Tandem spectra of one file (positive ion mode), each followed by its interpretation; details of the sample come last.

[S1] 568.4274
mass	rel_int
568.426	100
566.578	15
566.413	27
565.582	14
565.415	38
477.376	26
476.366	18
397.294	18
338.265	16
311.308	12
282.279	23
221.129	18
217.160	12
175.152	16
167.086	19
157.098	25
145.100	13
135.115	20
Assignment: Small ions: 145.100 C11H13+. No formula scored well. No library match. Elutes at 8.3 min.

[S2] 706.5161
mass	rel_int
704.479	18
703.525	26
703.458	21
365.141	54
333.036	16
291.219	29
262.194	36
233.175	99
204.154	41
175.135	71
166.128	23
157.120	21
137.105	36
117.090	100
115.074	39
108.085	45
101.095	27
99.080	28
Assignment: Small ions: 99.080 C6H11O+. No formula scored well. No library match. Elutes at 8.3 min.

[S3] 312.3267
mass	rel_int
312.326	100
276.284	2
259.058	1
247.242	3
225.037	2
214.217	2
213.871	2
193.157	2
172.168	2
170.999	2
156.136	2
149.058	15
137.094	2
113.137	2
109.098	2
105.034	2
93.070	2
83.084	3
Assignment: Small ions: 172.168 C10H22NO+. No formula scored well. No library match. Elutes at 8.3 min.

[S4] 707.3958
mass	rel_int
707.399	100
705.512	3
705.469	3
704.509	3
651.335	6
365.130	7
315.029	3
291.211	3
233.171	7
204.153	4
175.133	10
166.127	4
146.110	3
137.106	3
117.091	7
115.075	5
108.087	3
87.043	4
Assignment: Small ions: 137.106 C8H13N2+, 87.043 C4H7O2+. No formula scored well. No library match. Elutes at 8.3 min.

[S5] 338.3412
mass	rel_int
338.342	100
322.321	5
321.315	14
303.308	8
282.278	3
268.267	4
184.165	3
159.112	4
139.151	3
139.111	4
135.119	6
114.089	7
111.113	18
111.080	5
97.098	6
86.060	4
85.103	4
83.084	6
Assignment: Neutral losses: C4H8 to 282.278. Small ions: 139.111 C9H15O+, 111.080 C7H11O+, 83.084 C6H11+. No formula scored well. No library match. Elutes at 8.3 min.

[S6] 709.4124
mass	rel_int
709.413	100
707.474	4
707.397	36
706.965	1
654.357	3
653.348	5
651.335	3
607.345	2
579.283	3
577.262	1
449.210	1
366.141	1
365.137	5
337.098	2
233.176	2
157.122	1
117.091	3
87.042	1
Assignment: Neutral losses: C4H8 to 653.348. Small ions: 117.091 C6H13O2+. No formula scored well. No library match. Elutes at 8.3 min.

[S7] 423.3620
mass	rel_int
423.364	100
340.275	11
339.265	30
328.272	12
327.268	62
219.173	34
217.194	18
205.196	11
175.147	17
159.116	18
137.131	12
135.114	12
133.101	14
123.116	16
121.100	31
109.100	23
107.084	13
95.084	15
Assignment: Small ions: 159.116 C12H15+, 137.131 C10H17+, 123.116 C9H15+, 121.100 C9H13+, 109.100 C8H13+, 107.084 C8H11+. No formula scored well. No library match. Elutes at 8.4 min.

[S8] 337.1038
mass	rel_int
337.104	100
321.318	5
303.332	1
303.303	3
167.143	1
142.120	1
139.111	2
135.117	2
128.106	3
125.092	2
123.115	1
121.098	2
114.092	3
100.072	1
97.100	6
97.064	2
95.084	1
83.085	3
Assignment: Ion formula probably C18H18NaO5+. This scan alone may not settle the call. Elutes at 8.4 min.

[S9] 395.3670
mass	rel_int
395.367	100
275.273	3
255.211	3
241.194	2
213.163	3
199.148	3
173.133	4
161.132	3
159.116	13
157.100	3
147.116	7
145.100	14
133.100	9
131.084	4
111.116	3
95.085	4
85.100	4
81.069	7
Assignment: Ion formula probably C29H47+. Likely class: Steroids and steroid derivatives. Elutes at 8.4 min.
Fragment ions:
m/z 81.069 C6H9+
m/z 85.100 C6H13+
m/z 95.085 C7H11+
m/z 111.116 C8H15+
m/z 131.084 C10H11+
m/z 133.100 C10H13+
m/z 145.100 C11H13+
m/z 147.116 C11H15+
m/z 157.100 C12H13+
m/z 159.116 C12H15+
m/z 161.132 C12H17+
m/z 213.163 C16H21+
m/z 241.194 C18H25+
m/z 275.273 C20H35+
m/z 395.367 precursor
Candidates, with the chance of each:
0.19 Ikshusterol, CCC(CCC(C)C1CCC2C3C(O)C=C4CC(O)CCC4(C)C3CCC12C)C(C)C as [M+H-2H2O]+
0.04 Stigmast-4-ene-3,6-diol, CCC(CCC(C)C1CCC2C3CC(O)C4=CC(O)CCC4(C)C3CCC12C)C(C)C as [M+H-2H2O]+
0.04 CCC(CCC(C)C1CCC2C3C=CC4=CC=CCC4(C)C3CCC12C)C(C)C as [M+H]+
0.73 something else

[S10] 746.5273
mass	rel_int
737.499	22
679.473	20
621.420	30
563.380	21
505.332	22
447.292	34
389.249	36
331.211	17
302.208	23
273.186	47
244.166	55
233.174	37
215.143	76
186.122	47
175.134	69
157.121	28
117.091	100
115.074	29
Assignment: Small ions: 157.121 C9H17O2+, 117.091 C6H13O2+. No formula scored well. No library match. Elutes at 8.4 min.

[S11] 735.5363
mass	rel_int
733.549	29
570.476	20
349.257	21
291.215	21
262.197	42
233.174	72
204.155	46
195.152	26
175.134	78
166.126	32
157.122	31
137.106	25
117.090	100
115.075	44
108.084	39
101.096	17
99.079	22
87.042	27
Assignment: Small ions: 157.122 C9H17O2+, 137.106 C8H13N2+, 115.075 C6H11O2+, 101.096 C6H13O+. No formula scored well. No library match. Elutes at 8.4 min.

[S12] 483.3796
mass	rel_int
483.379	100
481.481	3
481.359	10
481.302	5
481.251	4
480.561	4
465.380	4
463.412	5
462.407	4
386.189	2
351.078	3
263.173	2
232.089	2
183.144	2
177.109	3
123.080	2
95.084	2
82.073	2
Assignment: The ion is C30H52NaO3+. This ion alone may not settle the call. Elutes at 8.4 min.

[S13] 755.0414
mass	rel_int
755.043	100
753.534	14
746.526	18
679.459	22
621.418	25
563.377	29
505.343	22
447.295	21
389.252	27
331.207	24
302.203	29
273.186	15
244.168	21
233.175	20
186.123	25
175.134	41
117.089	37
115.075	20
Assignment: Small ions: 115.075 C6H11O2+. No formula scored well. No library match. Elutes at 8.5 min.

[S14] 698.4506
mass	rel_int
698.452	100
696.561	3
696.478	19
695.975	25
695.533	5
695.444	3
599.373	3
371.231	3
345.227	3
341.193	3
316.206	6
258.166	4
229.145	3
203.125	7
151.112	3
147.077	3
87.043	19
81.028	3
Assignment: Small ions: 87.043 C4H7O2+. No formula scored well. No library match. Elutes at 8.5 min.

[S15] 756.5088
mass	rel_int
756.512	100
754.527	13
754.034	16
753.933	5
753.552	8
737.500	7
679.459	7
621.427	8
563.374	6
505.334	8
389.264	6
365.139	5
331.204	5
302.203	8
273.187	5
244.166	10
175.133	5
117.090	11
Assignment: Small ions: 117.090 C6H13O2+. No formula scored well. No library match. Elutes at 8.5 min.

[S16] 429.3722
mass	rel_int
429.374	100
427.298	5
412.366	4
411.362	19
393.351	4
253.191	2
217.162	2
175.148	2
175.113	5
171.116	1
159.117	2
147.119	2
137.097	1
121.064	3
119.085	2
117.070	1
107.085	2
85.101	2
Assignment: Small ions: 171.116 C13H15+, 121.064 C8H9O+, 119.085 C9H11+, 107.085 C8H11+, 85.101 C6H13+. No formula scored well. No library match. Elutes at 8.5 min.

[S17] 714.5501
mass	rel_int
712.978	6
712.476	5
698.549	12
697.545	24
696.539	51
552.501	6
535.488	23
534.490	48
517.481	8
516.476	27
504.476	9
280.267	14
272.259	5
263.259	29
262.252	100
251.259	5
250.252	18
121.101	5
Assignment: A weak lead: HexCer 34:2;O3, C40H75NO9, [M+H]+. Elutes at 8.5 min.
Fragment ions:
m/z 121.101 C9H13+
m/z 250.252 C17H32N+
m/z 262.252 C18H32N+
m/z 504.476 C33H62NO2+
m/z 516.476 C34H62NO2+
m/z 696.539 C40H74NO8+ loss of H2O

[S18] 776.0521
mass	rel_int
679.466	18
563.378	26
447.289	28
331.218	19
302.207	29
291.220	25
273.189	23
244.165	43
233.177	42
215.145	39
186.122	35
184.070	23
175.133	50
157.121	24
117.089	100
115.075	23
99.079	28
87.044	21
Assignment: Small ions: 157.121 C9H17O2+, 115.075 C6H11O2+, 87.044 C4H7O2+. No formula scored well. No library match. Elutes at 8.6 min.

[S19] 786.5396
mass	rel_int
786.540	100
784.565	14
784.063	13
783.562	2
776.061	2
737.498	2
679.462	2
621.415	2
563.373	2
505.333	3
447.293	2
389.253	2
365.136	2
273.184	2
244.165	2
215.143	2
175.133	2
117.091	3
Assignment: Small ions: 117.091 C6H13O2+. No formula scored well. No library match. Elutes at 8.6 min.

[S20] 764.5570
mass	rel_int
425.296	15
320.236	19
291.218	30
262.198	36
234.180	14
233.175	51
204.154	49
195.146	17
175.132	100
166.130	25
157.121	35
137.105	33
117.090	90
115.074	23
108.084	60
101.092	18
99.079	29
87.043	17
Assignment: A weak lead: PC 36:4, C44H80NO8P, [M+H-H2O]+. This scan alone may not settle the call. Elutes at 8.6 min.
Fragment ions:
m/z 87.043 C4H7O2+
m/z 99.079 C6H11O+
m/z 115.074 C6H11O2+
m/z 117.090 C6H13O2+
m/z 157.121 C9H17O2+
m/z 175.132 C9H19O3+
m/z 233.175 C15H23NO+•
m/z 291.218 C18H29NO2+•
m/z 320.236 C23H30N+

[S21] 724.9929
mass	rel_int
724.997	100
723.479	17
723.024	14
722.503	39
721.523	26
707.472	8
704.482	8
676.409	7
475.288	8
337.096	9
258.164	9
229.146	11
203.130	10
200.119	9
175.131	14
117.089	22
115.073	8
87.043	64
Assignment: Small ions: 87.043 C4H7O2+. No formula scored well. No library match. Elutes at 8.6 min.

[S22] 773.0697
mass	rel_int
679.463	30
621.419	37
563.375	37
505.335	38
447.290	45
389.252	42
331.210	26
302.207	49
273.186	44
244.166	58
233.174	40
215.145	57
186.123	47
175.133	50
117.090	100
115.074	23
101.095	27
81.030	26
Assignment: Small ions: 117.090 C6H13O2+, 101.095 C6H13O+. No formula scored well. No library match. Elutes at 8.6 min.

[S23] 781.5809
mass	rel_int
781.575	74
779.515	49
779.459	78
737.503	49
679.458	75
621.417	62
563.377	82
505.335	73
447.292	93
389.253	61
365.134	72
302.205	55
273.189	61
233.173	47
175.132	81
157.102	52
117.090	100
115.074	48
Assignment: Small ions: 117.090 C6H13O2+. No formula scored well. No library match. Elutes at 8.6 min.

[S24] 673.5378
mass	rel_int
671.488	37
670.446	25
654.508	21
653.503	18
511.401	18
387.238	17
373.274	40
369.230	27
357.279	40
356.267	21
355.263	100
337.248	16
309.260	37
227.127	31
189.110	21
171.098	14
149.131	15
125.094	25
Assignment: The ion is C42H73O6+. This scan alone may not settle the call. Elutes at 8.7 min.

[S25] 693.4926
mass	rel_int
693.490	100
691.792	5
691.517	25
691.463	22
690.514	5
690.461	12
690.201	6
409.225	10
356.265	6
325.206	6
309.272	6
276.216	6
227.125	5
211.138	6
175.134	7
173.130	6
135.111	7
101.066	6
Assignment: Small ions: 135.111 C5H15N2O2+. No formula scored well. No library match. Elutes at 8.7 min.

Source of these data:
Organism: Homo sapiens
Instrument: maXis
Preparation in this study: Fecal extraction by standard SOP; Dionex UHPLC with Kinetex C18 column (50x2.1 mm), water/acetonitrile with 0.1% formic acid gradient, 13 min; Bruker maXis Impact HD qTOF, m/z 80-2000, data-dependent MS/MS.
Material: feces
Title: Danone fermentation study
